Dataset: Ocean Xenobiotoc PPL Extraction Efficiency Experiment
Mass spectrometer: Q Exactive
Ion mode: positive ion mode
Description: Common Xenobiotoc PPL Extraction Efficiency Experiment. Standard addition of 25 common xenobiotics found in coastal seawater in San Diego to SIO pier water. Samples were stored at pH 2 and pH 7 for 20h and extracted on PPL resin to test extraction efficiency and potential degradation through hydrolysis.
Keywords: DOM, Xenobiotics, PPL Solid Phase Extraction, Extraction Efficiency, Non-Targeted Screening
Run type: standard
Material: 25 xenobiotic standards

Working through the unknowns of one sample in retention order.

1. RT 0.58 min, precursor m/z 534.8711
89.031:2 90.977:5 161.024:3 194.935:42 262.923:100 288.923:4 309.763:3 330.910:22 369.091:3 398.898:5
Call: Reads as inorganic or metal-containing ion. Estimated probability 0.80.

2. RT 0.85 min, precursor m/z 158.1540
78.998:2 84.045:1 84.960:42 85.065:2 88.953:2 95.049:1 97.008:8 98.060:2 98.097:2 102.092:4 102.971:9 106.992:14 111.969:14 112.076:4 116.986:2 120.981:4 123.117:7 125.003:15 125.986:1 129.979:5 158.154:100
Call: Ion formula probably C9H20NO+. The call may need more than this one scan.

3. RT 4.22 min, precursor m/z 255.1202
98.916:2 139.036:3 149.130:2 179.068:23[C8H12NaO3+ (C3H8O2 lost)] 183.144:2 197.078:55[C8H14NaO4+ (C3H6O lost)] 213.922:3 219.099:4 227.057:3 237.110:77[C11H18NaO4+ (H2O lost)] 255.120:100[precursor]
Call: Ion C11H20NaO5+, likely [M+Na]+ of C11H20O5; structure open. Estimated probability 0.88.

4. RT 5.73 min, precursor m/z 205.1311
84.009:4 103.961:5 113.964:14 117.999:5 135.945:5 159.081:5 163.111:5 178.120:78[C9H17NNaO+ (HCN lost)] 205.132:100[precursor]
Call: Ion C10H18N2NaO+, likely [M+Na]+ of C10H18N2O; structure open. Another ion of the same compound would help confirm this. Estimated probability 0.88.

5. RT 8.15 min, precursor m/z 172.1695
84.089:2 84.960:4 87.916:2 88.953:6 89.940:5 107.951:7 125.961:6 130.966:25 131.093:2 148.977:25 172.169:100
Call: Ion formula probably C10H22NO+. A better scan would help confirm this.

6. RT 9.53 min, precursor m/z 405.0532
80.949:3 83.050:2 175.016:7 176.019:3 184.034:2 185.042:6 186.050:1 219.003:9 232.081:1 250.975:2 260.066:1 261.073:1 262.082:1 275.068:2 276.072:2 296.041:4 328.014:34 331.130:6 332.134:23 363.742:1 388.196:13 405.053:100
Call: Ion C24H18ClS2+, likely [M]+ of C24H18ClS2; structure open.

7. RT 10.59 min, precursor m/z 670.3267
83.050:22[C5H7O+] 91.055:11[C7H7+] 145.102:20[C11H13+] 147.117:9[C11H15+] 202.099:7 239.048:11[C11H12O4P+] 337.023:63[C11H15O8P2+] 373.912:7 391.071:17[C15H21O8P2+] 393.086:18[C15H23O8P2+] 413.056:8[C17H19O8P2+] 467.100:17 469.117:26 523.164:70 525.179:23 541.175:18[C25H35O9P2+] 542.557:7 579.227:99 581.242:33 597.240:75[C29H43O9P2+ (C4H11N lost)] 635.288:57 653.301:100[C33H51O9P2+ (NH3 lost)]
Call: Ion formula probably C33H54NO9P2+. Estimated probability 0.58.

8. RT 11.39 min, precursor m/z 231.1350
81.045:12[C4H5N2+] 95.061:14[C5H7N2+] 108.056:14[C5H6N3+] 110.071:22[C5H8N3+] 111.080:15 112.087:19[C5H10N3+] 122.072:27[C6H8N3+] 124.087:13[C6H10N3+] 136.087:14[C7H10N3+ (C4H5N3 lost)] 137.082:16[C6H9N4+ (C5H6N2 lost)] 148.087:33[C8H10N3+ (C3H5N3 lost)] 149.082:40[C7H9N4+ (C4H6N2 lost)] 151.098:20[C7H11N4+ (C4H4N2 lost)] 163.098:20[C8H11N4+ (C3H4N2 lost)] 173.082:15[C9H9N4+ (C2H6N2 lost)] 188.093:18[C9H10N5+ (C2H5N lost)] 189.114:31[C10H13N4+ (CH2N2 lost)] 190.108:52[C9H12N5+ (C2H3N lost)] 191.117:26[C9H13N5+•] 204.124:16[C10H14N5+ (HCN lost)] 214.109:19[C11H12N5+ (NH3 lost)] 231.136:100[precursor]
Call: Ion formula probably C11H15N6+. Estimated probability 0.57.
